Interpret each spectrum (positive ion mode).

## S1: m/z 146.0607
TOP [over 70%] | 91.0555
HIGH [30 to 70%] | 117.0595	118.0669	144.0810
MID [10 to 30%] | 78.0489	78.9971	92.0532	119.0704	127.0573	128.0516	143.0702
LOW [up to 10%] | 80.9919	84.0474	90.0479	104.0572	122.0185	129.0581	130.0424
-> Ion formula C9H8NO+; adduct and structure open. A better scan would help confirm this. Some main peaks are unassigned, so the spectrum may be mixed. Retention 2.0 min.

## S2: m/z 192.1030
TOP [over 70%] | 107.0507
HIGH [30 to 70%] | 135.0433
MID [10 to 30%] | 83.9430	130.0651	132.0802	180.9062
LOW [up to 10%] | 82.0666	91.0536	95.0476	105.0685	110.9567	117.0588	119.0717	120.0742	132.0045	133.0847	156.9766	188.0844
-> Ion formula C11H14NO2+; adduct and structure open. A better scan would help confirm this. Some main peaks are unassigned, so the spectrum may be mixed. Retention 2.1 min.

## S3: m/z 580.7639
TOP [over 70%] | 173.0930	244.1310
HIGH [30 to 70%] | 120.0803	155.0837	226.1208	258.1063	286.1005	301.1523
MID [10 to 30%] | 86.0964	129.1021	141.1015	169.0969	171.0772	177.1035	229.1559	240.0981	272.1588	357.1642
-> Low-mass fragments fit 120.0803 C8H10N+, 86.0964 C5H12N+. Possible markers: 120.0803 (phenylalanine immonium), 86.0964 (leucine or isoleucine immonium). Retention 2.4 min.

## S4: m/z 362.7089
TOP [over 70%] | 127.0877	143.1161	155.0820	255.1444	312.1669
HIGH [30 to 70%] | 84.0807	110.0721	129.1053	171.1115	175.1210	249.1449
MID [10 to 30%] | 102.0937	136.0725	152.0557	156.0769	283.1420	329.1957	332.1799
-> Low-mass fragments fit 127.0877 C6H11N2O+, 84.0807 C5H10N+. Possible markers: 84.0807 (lysine or pipecolate immonium). Retention 2.2 min.

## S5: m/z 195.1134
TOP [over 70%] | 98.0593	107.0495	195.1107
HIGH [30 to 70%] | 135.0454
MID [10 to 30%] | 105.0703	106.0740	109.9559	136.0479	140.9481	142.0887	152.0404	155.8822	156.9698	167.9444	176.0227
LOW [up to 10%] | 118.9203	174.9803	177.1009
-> The ion at 98.0593 would be the monomer if this is a proton-bound dimer. Low-mass fragments fit 107.0495 C7H7O+, 105.0703 C8H9+. Retention 2.2 min.

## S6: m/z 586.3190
TOP [over 70%] | 171.0771 [C7H11N2O3+]
HIGH [30 to 70%] | 229.1545 [C11H21N2O3+]	242.1510 [C11H20N3O3+]	270.1444 [C12H20N3O4+]	341.1835 [C15H25N4O5+]	416.2149 [C17H30N5O7+ (loss of C8H14N2O2)]
MID [10 to 30%] | 86.0602 [C4H8NO+]	143.0821 [C6H11N2O2+]	155.0810 [C7H11N2O2+]	171.1142	188.1034 [C7H14N3O3+]	271.1474	399.2231	417.2164
LOW [up to 10%] | 143.1177 [C7H15N2O+]	286.1750	313.1885 [C14H25N4O4+]	412.2507 [C14H34N7O7+ (loss of C11H10O2)]
-> Likely formula C25H43N7O9 ([M+H]+, ion C25H44N7O9+). Confidence 0.81. Retention 2.4 min.

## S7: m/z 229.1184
TOP [over 70%] | 84.0449 [C4H6NO+ (loss of C6H11NO3)]	86.0965 [C5H12N+ (loss of C5H5NO4)]
HIGH [30 to 70%] | 116.0719
MID [10 to 30%] | 84.0803 [C5H10N+ (loss of C5H7NO4)]	100.9348	110.0695	113.1074 [C6H13N2+ (loss of C4H4O4)]	122.0663	138.0912 [C8H12NO+ (loss of C2H5NO3)]	141.1013
LOW [up to 10%] | 93.0470	109.0812	139.1210	145.9305	158.0951	163.9392	171.1483	198.0589
-> Ion formula C10H17N2O4+; adduct and structure open. A better scan would help confirm this. Confidence 0.95. Retention 2.2 min.

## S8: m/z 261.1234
TOP [over 70%] | 120.0805 [C8H10N+ (loss of C6H7NO3)]
HIGH [30 to 70%] | 86.0601 [C4H8NO+ (loss of C10H9NO2)]	136.0774	170.0670
MID [10 to 30%] | 84.0445 [C4H6NO+ (loss of C10H11NO2)]	84.0820	86.0973 [C5H12N+ (loss of C9H5NO3)]	91.0567	107.0487 [C7H7O+ (loss of C7H10N2O2)]	110.0712	121.0835	128.0645	160.1134	187.1237 [C12H15N2+ (loss of C2H2O3)]	190.1203	215.1188 [C13H15N2O+ (loss of CH2O2)]	216.1028 [C13H14NO2+ (loss of CH3NO)]
LOW [up to 10%] | 121.0624
-> Likely formula C14H16N2O3 ([M+H]+, ion C14H17N2O3+). Confidence 0.78. Retention 2.5 min.
Possible structures for C14H16N2O3 [M+H]+ (probability): cyclo(-L-Phe-D-6-Hyp), O=C1C(Cc2ccccc2)N=C(O)C2(O)CCCN12: 0.04 | O=C1NC(Cc2ccccc2)C(=O)N2CCC(O)C12: 0.04 | cyclo(Phe-4-Hyp), O=C1C(Cc2ccccc2)N=C(O)C2CC(O)CN12: 0.04 | something else: 0.88

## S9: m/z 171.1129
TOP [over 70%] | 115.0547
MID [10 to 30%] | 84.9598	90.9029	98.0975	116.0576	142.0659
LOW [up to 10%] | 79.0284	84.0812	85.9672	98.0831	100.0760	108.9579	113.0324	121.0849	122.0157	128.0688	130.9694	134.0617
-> Best ion formula, uncertain: C8H15N2O2+. Some main peaks are unassigned, so the spectrum may be mixed. Retention 2.0 min.

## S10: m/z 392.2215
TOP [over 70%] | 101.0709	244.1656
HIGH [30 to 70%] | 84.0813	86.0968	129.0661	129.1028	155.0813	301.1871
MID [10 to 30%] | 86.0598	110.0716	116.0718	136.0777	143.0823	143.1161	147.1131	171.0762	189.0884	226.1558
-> Formula candidates: C17H34N3O5S+ (93% of fragment height). Low-mass fragments fit 171.0762 C7H11N2O3+, 147.1131 C6H15N2O2+, 129.1028 C6H13N2O+, 129.0661 C5H9N2O2+, 116.0718 C5H10NO2+, 101.0709 C4H9N2O+, 86.0968 C5H12N+, 86.0598 C4H8NO+, 84.0813 C5H10N+. Possible markers: 86.0968 (leucine or isoleucine immonium), 84.0813 (lysine or pipecolate immonium). Retention 2.3 min.

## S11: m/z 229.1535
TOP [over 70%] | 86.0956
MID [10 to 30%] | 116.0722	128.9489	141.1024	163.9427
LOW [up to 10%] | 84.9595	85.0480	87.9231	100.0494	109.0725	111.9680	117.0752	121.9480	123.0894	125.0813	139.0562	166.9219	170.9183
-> Ion formula C11H21N2O3+; adduct and structure open. A better scan would help confirm this. Retention 2.0 min.

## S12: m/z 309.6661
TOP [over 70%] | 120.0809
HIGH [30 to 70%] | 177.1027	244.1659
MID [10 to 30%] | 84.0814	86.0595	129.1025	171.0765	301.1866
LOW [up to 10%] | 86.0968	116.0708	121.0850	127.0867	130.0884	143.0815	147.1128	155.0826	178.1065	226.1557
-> Low-mass fragments fit 86.0595 C4H8NO+, 84.0814 C5H10N+. Retention 2.3 min.

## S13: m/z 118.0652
TOP [over 70%] | 91.0542 [C7H7+ (loss of HCN)]
HIGH [30 to 70%] | 90.0465 [C7H6+•]	92.0578	118.0642 [precursor]
LOW [up to 10%] | 76.9289	77.0381 [C6H5+ (loss of C2H3N)]	78.9845	82.9378	93.0695	96.9953	103.0528	108.9571	115.0541
-> Ion formula C8H8N+; adduct and structure open. A better scan would help confirm this. Confidence 0.97. Retention 2.0 min.

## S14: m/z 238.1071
TOP [over 70%] | 132.0811 [C9H10N+ (loss of C3H6O4)]
HIGH [30 to 70%] | 120.0804 [C8H10N+ (loss of C4H6O4)]	192.1016 [C11H14NO2+ (loss of CH2O2)]
MID [10 to 30%] | 79.0532	84.0807 [C5H10N+ (loss of C7H6O4)]	103.0568	105.0694 [C8H9+ (loss of C4H7NO4)]	107.0496 [C7H7O+ (loss of C5H9NO3)]	117.0573 [C8H7N+•]	119.0717	133.0831
LOW [up to 10%] | 91.0587	101.0699	106.0645 [C7H8N+ (loss of C5H8O4)]	121.0758	127.0513	131.0712 [C6H11O3+ (loss of C6H5NO)]	191.0853
-> Likely formula C12H15NO4 ([M+H]+, ion C12H16NO4+). Confidence 0.87. Retention 2.1 min.

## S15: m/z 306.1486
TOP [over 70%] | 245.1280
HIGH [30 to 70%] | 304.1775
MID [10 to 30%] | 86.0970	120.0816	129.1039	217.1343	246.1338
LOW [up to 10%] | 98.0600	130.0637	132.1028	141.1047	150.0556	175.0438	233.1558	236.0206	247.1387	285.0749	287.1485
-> Best ion formula, uncertain: C12H24N3O4S+. A better scan would help confirm this. Some main peaks are unassigned, so the spectrum may be mixed. Retention 2.1 min.

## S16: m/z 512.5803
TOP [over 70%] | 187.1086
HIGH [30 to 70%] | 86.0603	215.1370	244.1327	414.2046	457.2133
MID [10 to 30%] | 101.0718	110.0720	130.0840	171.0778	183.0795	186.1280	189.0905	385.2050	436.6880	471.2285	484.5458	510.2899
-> Low-mass fragments fit 101.0718 C4H9N2O+, 86.0603 C4H8NO+. Retention 2.2 min.

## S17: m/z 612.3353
TOP [over 70%] | 442.2303 [C19H32N5O7+ (loss of C8H14N2O2)]
HIGH [30 to 70%] | 169.1341 [C9H17N2O+]	171.0776 [C7H11N2O3+]	272.1616	339.2034	367.1987
MID [10 to 30%] | 86.0606 [C4H8NO+]	86.0967 [C5H12N+]	155.0812 [C7H11N2O2+]	197.1292 [C10H17N2O2+]	254.1515	268.1310	273.1634	329.1822	340.2092	443.2285 [C22H35O9+ (loss of C5H11N7)]
LOW [up to 10%] | 143.1199	226.1560 [C11H20N3O2+]
-> Best ion formula, uncertain: C27H46N7O9+. Confidence 0.60. Retention 2.4 min.

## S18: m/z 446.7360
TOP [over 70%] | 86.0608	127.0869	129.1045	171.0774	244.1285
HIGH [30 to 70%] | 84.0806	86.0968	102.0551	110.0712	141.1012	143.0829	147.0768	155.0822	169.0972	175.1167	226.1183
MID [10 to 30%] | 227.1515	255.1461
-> Low-mass fragments fit 147.0768 C5H11N2O3+, 110.0712 C5H8N3+, 102.0551 C4H8NO2+, 86.0968 C5H12N+, 86.0608 C4H8NO+, 84.0806 C5H10N+. Possible markers: 110.0712 (histidine immonium), 86.0968 (leucine or isoleucine immonium), 84.0806 (lysine or pipecolate immonium). Retention 2.3 min.

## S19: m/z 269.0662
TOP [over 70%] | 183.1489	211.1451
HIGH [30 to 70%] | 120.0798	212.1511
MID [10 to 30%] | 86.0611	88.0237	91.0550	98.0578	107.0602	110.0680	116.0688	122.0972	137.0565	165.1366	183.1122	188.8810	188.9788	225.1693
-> Low-mass fragments fit 107.0602 C6H7N2+, 91.0550 C7H7+, 86.0611 C4H8NO+. Retention 2.2 min.

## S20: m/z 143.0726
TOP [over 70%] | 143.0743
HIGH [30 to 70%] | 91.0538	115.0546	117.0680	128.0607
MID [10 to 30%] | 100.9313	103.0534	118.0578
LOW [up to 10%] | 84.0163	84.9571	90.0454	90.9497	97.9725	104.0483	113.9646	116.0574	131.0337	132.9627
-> Low-mass fragments fit 115.0546 C9H7+. Retention 2.1 min.

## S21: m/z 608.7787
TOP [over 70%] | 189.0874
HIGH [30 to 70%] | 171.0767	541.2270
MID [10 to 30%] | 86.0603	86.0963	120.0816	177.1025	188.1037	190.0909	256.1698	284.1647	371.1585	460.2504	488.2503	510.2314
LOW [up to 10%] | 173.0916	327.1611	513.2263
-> Low-mass fragments fit 173.0916 C7H13N2O3+, 171.0767 C7H11N2O3+, 120.0816 C8H10N+, 86.0963 C5H12N+, 86.0603 C4H8NO+. Possible markers: 120.0816 (phenylalanine immonium), 86.0963 (leucine or isoleucine immonium). Retention 2.5 min.

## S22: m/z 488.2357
TOP [over 70%] | 86.0603 [C4H8NO+]	171.0766 [C7H11N2O3+]	318.1292 [C12H20N3O7+ (loss of C8H14N2O2)]
HIGH [30 to 70%] | 84.0819	86.0961 [C5H12N+]	143.0809 [C6H11N2O2+]
MID [10 to 30%] | 84.0440 [C4H6NO+]	110.0712 [C5H8N3+]	116.0705 [C5H10NO2+]	127.0864 [C6H11N2O+]	129.1028 [C6H13N2O+]	143.1187 [C7H15N2O+]	155.0822 [C7H11N2O2+]	158.0927 [C6H12N3O2+]	189.0875 [C7H13N2O4+]	205.0773 [C14H9N2+]	226.1207	319.1259 [C11H19N4O7+ (loss of C9H15NO2)]
-> Likely formula C20H33N5O9 ([M+H]+, ion C20H34N5O9+). Confidence 0.72. Retention 2.2 min.
Possible structures for C20H33N5O9 [M+H]+ (probability): CC(C)CC(NC(=O)CN)C(=O)N1CC(O)CC1C(=O)NCC(=O)NC(CCC(=O)O)C(=O)O: 0.25 | CCC(C)C(NC(=O)CN)C(=O)N1CC(O)CC1C(=O)NCC(=O)NC(CCC(=O)O)C(=O)O (in silico): 0.03 | something else: 0.72

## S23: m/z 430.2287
TOP [over 70%] | 260.1245 [C10H18N3O5+ (loss of C8H14N2O2)]
HIGH [30 to 70%] | 86.0605 [C4H8NO+]	86.0967 [C5H12N+]	143.0822 [C6H11N2O2+]	171.0773 [C7H11N2O3+]
MID [10 to 30%] | 84.0812 [C5H10N+]	110.0712 [C5H8N3+]	127.0867 [C6H11N2O+]	129.1020 [C6H13N2O+]	143.1182 [C7H15N2O+]	155.0814 [C7H11N2O2+]	261.1278
LOW [up to 10%] | 101.0714 [C4H9N2O+]	147.0772 [C5H11N2O3+]	172.0809	189.0879 [C7H13N2O4+]	255.1466 [C11H19N4O3+ (loss of C7H13NO4)]	425.2107
-> Best ion formula, uncertain: C18H32N5O7+. Confidence 0.58. Retention 2.3 min.

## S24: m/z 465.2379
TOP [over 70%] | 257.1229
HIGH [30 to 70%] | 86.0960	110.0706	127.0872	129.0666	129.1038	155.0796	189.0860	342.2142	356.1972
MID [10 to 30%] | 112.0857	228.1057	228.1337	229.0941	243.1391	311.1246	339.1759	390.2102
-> Low-mass fragments fit 127.0872 C6H11N2O+, 110.0706 C5H8N3+, 86.0960 C5H12N+. Possible markers: 110.0706 (histidine immonium), 86.0960 (leucine or isoleucine immonium). Retention 2.2 min.

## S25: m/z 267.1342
TOP [over 70%] | 120.0808 [C8H10N+ (loss of C5H9NO4)]
MID [10 to 30%] | 84.0825	138.1264	139.0860 [C7H11N2O+ (loss of C6H8O3)]	166.0860 [C9H12NO2+ (loss of C4H7NO2)]	185.1081 [C12H13N2+ (loss of CH6O4)]	188.0737
LOW [up to 10%] | 84.0435	131.0456 [C4H7N2O3+ (loss of C9H12O)]	136.0372	136.9313	150.9719	167.0849	203.1143	211.1421	253.1724	265.1174	267.1359 [precursor]
-> Best ion formula, uncertain: C13H19N2O4+. Likely class: Carboxylic acids and derivatives. Confidence 0.59. Retention 2.0 min.

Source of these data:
Sample origin: Gardnerella vaginalis
Acquired on: maXis
Medium: fecal culture medium with bile salts
Material: bacterial culture
Method: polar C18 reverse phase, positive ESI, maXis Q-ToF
Time: 72 h anaerobic incubation
Extract: methanol
Strain: Gardnerella vaginalis JCP7659
Title: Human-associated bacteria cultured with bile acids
